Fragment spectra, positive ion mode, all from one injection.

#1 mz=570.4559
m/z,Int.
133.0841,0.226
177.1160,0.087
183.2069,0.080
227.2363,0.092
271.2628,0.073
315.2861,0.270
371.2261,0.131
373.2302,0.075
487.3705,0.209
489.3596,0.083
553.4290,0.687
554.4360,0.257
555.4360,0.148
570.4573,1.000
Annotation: Tentative composition C29H64NO9+. This scan alone may not settle the call. Observed at 417 s.

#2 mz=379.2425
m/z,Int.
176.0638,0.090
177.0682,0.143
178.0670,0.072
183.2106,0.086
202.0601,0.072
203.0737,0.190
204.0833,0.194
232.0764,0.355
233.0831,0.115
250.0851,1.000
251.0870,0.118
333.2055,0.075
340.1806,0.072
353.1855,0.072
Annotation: [M+NH4]+ of C24H27NO2, probably Octocrylene, CCCCC(CC)COC(=O)C(C#N)=C(c1ccccc1)c1ccccc1. Class: Benzene and substituted derivatives. (p = 0.75). Observed at 438 s.
Candidates for C24H27NO2 [M+NH4]+, with the chance of each: 0.75 Octocrylene, CCCCC(CC)COC(=O)C(C#N)=C(c1ccccc1)c1ccccc1 | 0.04 octan-2-yl 2-cyano-3,3-diphenylprop-2-enoate, CCCCCCC(C)OC(=O)C(C#N)=C(c1ccccc1)c1ccccc1 | 0.21 not listed
Annotated peaks: 177.0682 C14H9+ | 250.0851 C16H12NO2+ (*OC(=O)C(C#N)=C(c1ccccc1)c1ccccc1)

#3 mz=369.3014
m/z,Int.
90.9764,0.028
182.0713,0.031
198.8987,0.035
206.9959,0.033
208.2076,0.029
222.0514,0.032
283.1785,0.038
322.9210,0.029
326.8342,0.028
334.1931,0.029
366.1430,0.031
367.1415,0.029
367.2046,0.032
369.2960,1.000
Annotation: Tentative composition C22H41O4+. This scan alone may not settle the call. Observed at 444 s.

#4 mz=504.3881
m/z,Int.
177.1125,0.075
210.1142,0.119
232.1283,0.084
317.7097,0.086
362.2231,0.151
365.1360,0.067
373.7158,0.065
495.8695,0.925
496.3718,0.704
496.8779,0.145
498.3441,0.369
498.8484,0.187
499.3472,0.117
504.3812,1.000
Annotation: Composition C27H54NO7+; not identified further. This scan alone may not settle the call. Much of the strong signal is not assigned to this ion. Observed at 472 s.

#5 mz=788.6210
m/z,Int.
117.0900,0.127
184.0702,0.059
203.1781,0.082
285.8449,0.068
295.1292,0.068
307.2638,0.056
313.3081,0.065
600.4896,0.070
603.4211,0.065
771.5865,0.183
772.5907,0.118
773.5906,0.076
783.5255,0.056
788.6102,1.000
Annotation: Tentatively the lipid PC 36:1 (C44H86NO8P, [M+H]+). (p = 0.52). Observed at 472 s.
Annotated peaks: 117.0900 C6H13O2+ | 184.0702 C5H15NO4P+ | 203.1781 C15H23+ | 307.2638 C20H35O2+ | 313.3081 C20H41O2+ | 771.5865 C44H84O8P+ loss of NH3 | 788.6102 precursor

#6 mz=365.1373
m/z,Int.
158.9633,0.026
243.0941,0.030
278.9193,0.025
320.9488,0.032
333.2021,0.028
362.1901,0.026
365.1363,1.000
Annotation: Tentative composition C20H22NaO5+. Another ion of the same compound would help confirm this. Observed at 482 s.

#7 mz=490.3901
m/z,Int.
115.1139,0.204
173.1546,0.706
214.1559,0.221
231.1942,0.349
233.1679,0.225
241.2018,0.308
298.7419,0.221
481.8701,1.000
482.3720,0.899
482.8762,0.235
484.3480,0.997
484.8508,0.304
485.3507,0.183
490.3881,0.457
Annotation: Tentative composition C30H52NO4+. This scan alone may not settle the call. Much of the strong signal is not assigned to this ion. Observed at 484 s.

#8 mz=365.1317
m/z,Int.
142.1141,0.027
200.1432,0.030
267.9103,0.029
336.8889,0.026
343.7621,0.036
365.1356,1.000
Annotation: Composition C20H22NaO5+; not identified further. Another ion of the same compound would help confirm this. Observed at 515 s.

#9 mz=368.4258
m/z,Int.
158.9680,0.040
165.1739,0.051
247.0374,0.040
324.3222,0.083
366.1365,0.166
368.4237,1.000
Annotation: Tentative composition C25H54N+. Observed at 524 s.

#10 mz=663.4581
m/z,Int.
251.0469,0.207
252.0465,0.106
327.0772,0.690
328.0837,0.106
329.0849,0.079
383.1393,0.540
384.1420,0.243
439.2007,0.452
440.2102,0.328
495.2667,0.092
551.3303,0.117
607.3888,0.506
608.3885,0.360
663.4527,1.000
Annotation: Tentative composition C42H64O4P+. (p = 0.87). Observed at 532 s.
Candidates for C42H63O4P [M+H]+, with the chance of each: 0.15 Tris(2,4-di-tert-butylphenyl)phosphate, CC(C)(C)c1ccc(OP(=O)(Oc2ccc(C(C)(C)C)cc2C(C)(C)C)Oc2ccc(C(C)(C)C)cc2C(C)(C)C)c(C(C)(C)C)c1 | 0.85 not listed
Annotated peaks: 383.1393 C22H24O4P+ | 439.2007 C26H32O4P+ | 495.2667 C30H40O4P+ loss of C12H24 | 551.3303 C34H48O4P+ loss of C8H16 | 607.3888 C38H56O4P+ loss of C4H8 | 663.4527 precursor

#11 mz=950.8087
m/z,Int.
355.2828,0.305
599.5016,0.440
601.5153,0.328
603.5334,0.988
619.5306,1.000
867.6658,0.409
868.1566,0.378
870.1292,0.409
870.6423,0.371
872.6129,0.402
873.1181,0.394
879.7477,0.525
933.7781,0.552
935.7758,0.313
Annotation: Tentative composition C61H108NO6+. (p = 0.59). Observed at 536 s.
Annotated peaks: 355.2828 C21H39O4+ | 599.5016 C39H67O4+ | 601.5153 C39H69O4+ | 603.5334 C39H71O4+ | 619.5306 C39H71O5+ | 933.7781 C61H105O6+ loss of NH3

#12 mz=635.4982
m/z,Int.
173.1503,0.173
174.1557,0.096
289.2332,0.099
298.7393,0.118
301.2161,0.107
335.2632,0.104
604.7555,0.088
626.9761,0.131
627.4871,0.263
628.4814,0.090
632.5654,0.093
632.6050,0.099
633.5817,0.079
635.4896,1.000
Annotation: Tentative composition C37H67N2O6+. Another ion of the same compound would help confirm this. Observed at 540 s.

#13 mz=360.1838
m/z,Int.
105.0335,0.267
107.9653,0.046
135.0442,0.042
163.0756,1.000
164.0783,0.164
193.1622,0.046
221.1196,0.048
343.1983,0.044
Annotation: Likely Di(propylene glycol) dibenzoate, CC(COCC(C)OC(=O)c1ccccc1)OC(=O)c1ccccc1 or a close isomer (C20H22O5, [M+NH4]+). Class: Benzene and substituted derivatives. (p = 0.81). Observed at 581 s.
Candidates for C20H22O5 [M+NH4]+, with the chance of each: 0.34 Di(propylene glycol) dibenzoate, CC(COCC(C)OC(=O)c1ccccc1)OC(=O)c1ccccc1 | 0.14 2-(2-benzoyloxypropoxy)propyl benzoate, CC(COC(=O)c1ccccc1)OCC(C)OC(=O)c1ccccc1 | 0.06 2-(1-benzoyloxypropan-2-yloxy)propyl benzoate, CC(COC(=O)c1ccccc1)OC(C)COC(=O)c1ccccc1 | 0.04 3-(3-benzoyloxypropoxy)propyl benzoate, O=C(OCCCOCCCOC(=O)c1ccccc1)c1ccccc1 | 0.42 not listed
Annotated peaks: 105.0335 C7H5O+ | 135.0442 C8H7O2+ | 163.0756 C10H11O2+ loss of C10H15NO3

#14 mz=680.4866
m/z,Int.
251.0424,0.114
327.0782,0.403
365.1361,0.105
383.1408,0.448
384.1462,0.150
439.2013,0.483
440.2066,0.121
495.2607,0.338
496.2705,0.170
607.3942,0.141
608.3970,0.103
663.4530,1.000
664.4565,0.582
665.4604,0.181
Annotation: [M+NH4]+ of C42H63O4P, probably Tris(2,4-di-tert-butylphenyl)phosphate, CC(C)(C)c1ccc(OP(=O)(Oc2ccc(C(C)(C)C)cc2C(C)(C)C)Oc2ccc(C(C)(C)C)cc2C(C)(C)C)c(C(C)(C)C)c1. (p = 0.82). Observed at 582 s.
Candidates for C42H63O4P [M+NH4]+, with the chance of each: 0.82 Tris(2,4-di-tert-butylphenyl)phosphate, CC(C)(C)c1ccc(OP(=O)(Oc2ccc(C(C)(C)C)cc2C(C)(C)C)Oc2ccc(C(C)(C)C)cc2C(C)(C)C)c(C(C)(C)C)c1 | 0.18 not listed
Annotated peaks: 251.0424 C12H12O4P+ | 383.1408 C22H24O4P+ | 439.2013 C26H32O4P+ | 495.2607 C30H40O4P+ loss of C12H27N | 607.3942 C38H56O4P+ loss of C4H11N | 663.4530 C42H64O4P+ loss of NH3

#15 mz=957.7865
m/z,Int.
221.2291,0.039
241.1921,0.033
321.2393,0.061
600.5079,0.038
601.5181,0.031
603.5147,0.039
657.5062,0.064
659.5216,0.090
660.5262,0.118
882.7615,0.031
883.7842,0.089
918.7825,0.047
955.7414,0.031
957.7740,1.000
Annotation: Tentative composition C61H106NaO6+. Observed at 584 s.

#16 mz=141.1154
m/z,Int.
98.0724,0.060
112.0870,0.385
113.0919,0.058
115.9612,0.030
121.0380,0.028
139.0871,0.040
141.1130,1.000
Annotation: Tentatively Methenamine, C1N2CN3CN1CN(C2)C3 (C6H12N4, [M+H]+). (p = 0.60). Observed at 590 s.
Candidates for C6H12N4 [M+H]+, with the chance of each: 0.60 Methenamine, C1N2CN3CN1CN(C2)C3 | 0.07 1,3,5-triazatricyclo[3.3.1.03,7]nonan-7-amine, NC12CN3CN(CN1C3)C2 | 0.04 1,3,5,7-tetrazatricyclo[5.1.1.13,5]decane, C1N2CN1CN1CN(C1)C2 | 0.29 not listed
Annotated peaks: 98.0724 C4H8N3+ loss of C2H5N | 112.0870 C5H10N3+ loss of CH3N | 141.1130 precursor

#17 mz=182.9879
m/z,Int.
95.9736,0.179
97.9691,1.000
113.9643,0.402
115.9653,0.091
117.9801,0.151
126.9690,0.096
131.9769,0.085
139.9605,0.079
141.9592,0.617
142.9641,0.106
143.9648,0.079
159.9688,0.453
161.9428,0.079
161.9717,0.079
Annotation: Reads as inorganic or metal-containing ion. (p = 0.80). Observed at 599 s.

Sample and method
Source: Homo sapiens
Acquired on: maXis
Study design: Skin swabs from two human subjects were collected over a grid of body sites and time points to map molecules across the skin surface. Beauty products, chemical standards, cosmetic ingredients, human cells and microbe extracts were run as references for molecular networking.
Material: skin swab
Project: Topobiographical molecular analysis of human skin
